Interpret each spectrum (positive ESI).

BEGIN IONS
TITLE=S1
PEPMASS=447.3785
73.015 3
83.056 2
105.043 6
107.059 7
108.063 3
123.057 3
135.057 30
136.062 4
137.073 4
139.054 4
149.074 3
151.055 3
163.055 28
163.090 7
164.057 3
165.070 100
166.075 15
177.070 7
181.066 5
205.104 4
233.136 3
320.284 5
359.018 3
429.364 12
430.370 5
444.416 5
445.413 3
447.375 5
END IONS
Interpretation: Mass differences fit H2O to 429.364. Ranked ion formulas (unconfirmed): C24H51N2O5+ (75% of fragment height). RT = 562 s

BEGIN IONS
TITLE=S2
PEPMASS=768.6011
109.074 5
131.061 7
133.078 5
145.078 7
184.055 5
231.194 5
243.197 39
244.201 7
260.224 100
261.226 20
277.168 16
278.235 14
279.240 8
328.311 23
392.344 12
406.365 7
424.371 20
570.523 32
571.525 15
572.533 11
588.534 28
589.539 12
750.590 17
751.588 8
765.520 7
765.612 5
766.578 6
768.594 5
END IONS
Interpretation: Probably HexCer 38:3;O3, C44H81NO9, as [M+H]+. (p = 0.75). RT = 497 s.
Peak assignments: m/z 768.594 precursor; m/z 750.590 C44H80NO8+ loss of H2O; m/z 588.534 C38H70NO3+; m/z 570.523 C38H68NO2+; m/z 406.365 C26H48NO2+; m/z 278.235 C14H32NO4+; m/z 260.224 C14H30NO3+; m/z 243.197 C14H27O3+; m/z 231.194 C13H27O3+

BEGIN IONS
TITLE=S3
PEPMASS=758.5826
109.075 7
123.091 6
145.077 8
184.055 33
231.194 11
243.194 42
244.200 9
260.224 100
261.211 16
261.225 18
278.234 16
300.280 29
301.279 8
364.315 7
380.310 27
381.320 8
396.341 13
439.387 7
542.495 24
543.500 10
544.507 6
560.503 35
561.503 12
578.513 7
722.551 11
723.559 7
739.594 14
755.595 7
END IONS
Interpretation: A weak lead: HexCer 36:2;O4, C42H79NO10, [M+H]+. (p = 0.58). RT = 461 s.
Peak assignments: m/z 722.551 C42H76NO8+ loss of 2 H2O; m/z 578.513 C36H68NO4+; m/z 560.503 C36H66NO3+; m/z 544.507 C36H66NO2+; m/z 278.234 C14H32NO4+; m/z 260.224 C14H30NO3+; m/z 243.194 C14H27O3+; m/z 231.194 C13H27O3+

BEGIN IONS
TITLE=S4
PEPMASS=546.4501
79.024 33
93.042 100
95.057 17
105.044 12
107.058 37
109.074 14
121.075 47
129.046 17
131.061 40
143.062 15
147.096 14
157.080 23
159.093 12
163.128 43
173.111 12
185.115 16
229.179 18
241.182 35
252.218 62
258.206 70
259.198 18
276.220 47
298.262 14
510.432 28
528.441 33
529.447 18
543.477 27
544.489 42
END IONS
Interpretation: Mass differences fit H2O to 528.441. RT = 493 s

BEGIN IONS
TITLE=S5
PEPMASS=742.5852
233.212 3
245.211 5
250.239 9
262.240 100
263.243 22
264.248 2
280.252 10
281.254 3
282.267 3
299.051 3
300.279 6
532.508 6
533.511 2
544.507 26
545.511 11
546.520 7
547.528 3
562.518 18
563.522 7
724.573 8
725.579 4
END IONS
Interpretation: A weak lead: HexCer 36:2;O3, C42H79NO9, [M+H]+. (p = 0.50). RT = 532 s.
Peak assignments: m/z 724.573 C42H78NO8+ loss of H2O; m/z 562.518 C36H68NO3+; m/z 546.520 C36H68NO2+; m/z 544.507 C36H66NO2+; m/z 532.508 C35H66NO2+; m/z 262.240 C14H32NO3+; m/z 245.211 C14H29O3+

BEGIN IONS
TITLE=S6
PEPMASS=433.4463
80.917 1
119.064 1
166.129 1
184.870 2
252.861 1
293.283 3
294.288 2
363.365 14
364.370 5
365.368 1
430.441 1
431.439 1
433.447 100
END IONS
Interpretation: Ranked ion formulas (unconfirmed): C30H57O+ (56% of fragment height). RT = 500 s

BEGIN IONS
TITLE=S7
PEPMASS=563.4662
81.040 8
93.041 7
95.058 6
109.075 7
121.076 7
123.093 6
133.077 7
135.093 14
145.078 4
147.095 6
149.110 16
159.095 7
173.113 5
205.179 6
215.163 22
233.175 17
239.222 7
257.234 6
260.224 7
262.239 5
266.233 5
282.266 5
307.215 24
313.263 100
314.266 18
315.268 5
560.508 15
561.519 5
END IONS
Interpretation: Ranked ion formulas (unconfirmed): C30H63N2O7+ (74% of fragment height). If right, neutral C30H62N2O7, [M+H]+. Assuming C30H63N2O7+: fragments: 262.239 C14H32NO3+, 260.224 C14H30NO3+, 233.175 C12H25O4+, 215.163 C12H23O3+, 205.179 C11H25O3+, 135.093 C8H11N2+, 133.077 C8H9N2+, 123.093 C7H11N2+, 121.076 C7H9N2+, 109.075 C6H9N2+. RT = 528 s

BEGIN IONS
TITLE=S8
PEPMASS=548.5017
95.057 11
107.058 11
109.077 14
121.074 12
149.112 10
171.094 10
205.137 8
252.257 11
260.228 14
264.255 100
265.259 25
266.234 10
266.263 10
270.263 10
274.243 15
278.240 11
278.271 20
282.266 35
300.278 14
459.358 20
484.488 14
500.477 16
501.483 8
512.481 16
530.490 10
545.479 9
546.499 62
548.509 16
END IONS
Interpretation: Mass differences fit 2 H2O to 512.481. RT = 557 s

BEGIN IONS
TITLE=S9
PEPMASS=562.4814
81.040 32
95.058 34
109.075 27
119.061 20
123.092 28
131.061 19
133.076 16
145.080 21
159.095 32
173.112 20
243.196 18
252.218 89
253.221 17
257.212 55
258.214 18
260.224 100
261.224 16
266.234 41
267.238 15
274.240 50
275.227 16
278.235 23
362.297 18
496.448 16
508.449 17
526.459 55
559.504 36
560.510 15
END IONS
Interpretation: Mass differences fit 2 H2O to 526.459, 3 H2O to 508.449. RT = 520 s

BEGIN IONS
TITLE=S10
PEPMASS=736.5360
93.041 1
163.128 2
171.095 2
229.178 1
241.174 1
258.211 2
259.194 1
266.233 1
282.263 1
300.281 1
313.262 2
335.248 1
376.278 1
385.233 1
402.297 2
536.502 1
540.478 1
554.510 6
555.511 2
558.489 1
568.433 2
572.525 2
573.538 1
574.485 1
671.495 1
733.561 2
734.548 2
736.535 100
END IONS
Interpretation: A weak lead: HexCer 34:2;O3, C40H75NO9, [M+Na]+. (p = 0.58). RT = 495 s.
Peak assignments: m/z 736.535 precursor; m/z 572.525 C34H70NO5+; m/z 554.510 C34H68NO4+; m/z 540.478 C34H63NNaO2+; m/z 376.278 C21H39NNaO3+; m/z 229.178 C13H25O3+

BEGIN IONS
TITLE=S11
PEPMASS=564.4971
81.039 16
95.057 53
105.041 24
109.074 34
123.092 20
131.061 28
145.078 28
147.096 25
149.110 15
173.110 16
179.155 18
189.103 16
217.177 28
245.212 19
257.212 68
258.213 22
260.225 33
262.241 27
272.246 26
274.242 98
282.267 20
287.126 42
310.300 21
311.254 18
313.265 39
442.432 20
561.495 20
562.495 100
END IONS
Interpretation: Not annotated. RT = 536 s

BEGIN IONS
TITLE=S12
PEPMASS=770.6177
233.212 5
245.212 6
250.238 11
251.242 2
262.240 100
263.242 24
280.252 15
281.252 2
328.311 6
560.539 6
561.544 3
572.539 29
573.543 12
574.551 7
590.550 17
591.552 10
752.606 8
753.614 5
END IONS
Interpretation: A weak lead: HexCer 38:2;O3, C44H83NO9, [M+H]+. (p = 0.67). RT = 563 s.
Peak assignments: m/z 752.606 C44H82NO8+ loss of H2O; m/z 591.552 C42H71O+; m/z 590.550 C38H72NO3+; m/z 574.551 C38H72NO2+; m/z 572.539 C38H70NO2+; m/z 560.539 C37H70NO2+; m/z 262.240 C14H32NO3+; m/z 245.212 C14H29O3+; m/z 233.212 C13H29O3+

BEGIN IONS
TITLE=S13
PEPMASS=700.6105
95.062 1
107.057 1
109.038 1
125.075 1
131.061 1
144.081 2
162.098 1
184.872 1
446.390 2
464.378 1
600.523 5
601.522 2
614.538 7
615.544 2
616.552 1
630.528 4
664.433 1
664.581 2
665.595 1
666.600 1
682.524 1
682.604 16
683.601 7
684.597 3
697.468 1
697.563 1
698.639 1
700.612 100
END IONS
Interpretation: Ion formula probably C41H82NO7+. (p = 0.60). RT = 464 s.
Peak assignments: m/z 700.612 precursor; m/z 682.604 C41H80NO6+ loss of H2O; m/z 664.581 C41H78NO5+ loss of 2 H2O; m/z 630.528 C36H72NO7+ loss of C5H10; m/z 616.552 C36H74NO6+ loss of C5H8O; m/z 614.538 C36H72NO6+ loss of C5H10O; m/z 601.522 C39H69O4+ loss of C2H13NO3; m/z 600.523 C35H70NO6+; m/z 144.081 C10H10N+

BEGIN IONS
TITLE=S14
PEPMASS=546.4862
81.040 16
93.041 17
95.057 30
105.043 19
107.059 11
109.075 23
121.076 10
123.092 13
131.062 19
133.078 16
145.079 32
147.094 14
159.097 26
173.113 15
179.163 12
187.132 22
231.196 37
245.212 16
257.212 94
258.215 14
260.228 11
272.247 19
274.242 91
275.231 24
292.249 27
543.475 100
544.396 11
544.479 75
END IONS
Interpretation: Unassigned. RT = 534 s

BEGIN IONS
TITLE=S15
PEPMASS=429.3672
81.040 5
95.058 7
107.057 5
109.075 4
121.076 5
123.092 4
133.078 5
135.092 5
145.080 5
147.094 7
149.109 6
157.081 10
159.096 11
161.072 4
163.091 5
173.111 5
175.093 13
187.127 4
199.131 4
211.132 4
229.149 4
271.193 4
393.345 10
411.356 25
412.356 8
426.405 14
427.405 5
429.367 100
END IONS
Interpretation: Mass differences fit H2O to 411.356, 2 H2O to 393.345. RT = 494 s

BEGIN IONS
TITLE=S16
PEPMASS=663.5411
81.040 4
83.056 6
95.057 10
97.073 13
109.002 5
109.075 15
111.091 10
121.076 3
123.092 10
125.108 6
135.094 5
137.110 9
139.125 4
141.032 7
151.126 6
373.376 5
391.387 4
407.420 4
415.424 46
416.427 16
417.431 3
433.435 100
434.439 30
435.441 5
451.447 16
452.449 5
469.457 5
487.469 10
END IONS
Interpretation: No annotation. RT = 421 s

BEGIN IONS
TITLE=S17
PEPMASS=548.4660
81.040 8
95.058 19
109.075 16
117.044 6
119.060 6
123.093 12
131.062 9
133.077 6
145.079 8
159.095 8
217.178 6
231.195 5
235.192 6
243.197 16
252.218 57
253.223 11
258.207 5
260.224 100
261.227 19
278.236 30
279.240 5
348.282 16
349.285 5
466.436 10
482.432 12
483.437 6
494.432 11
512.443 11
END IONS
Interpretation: Mass differences fit 2 H2O to 512.443, 3 H2O to 494.432. RT = 509 s

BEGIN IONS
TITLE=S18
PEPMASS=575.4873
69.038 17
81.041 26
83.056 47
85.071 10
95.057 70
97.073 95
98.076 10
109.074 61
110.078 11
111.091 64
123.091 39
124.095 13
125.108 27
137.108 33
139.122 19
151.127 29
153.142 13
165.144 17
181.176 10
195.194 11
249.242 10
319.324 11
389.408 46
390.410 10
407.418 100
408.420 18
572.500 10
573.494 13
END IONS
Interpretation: No confident match or formula. RT = 443 s

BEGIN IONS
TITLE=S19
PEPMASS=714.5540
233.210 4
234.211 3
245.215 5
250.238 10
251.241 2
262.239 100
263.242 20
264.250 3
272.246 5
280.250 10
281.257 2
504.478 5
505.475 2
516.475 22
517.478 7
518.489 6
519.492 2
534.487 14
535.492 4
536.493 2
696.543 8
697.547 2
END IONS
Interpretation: A weak lead: HexCer 34:2;O3, C40H75NO9, [M+H]+. (p = 0.51). RT = 498 s.
Peak assignments: m/z 696.543 C40H74NO8+ loss of H2O; m/z 534.487 C34H64NO3+; m/z 518.489 C34H64NO2+; m/z 516.475 C34H62NO2+; m/z 504.478 C33H62NO2+; m/z 262.239 C14H32NO3+; m/z 233.210 C13H29O3+

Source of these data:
Species: Cyanobacteria
Acquired on: maXis
Sample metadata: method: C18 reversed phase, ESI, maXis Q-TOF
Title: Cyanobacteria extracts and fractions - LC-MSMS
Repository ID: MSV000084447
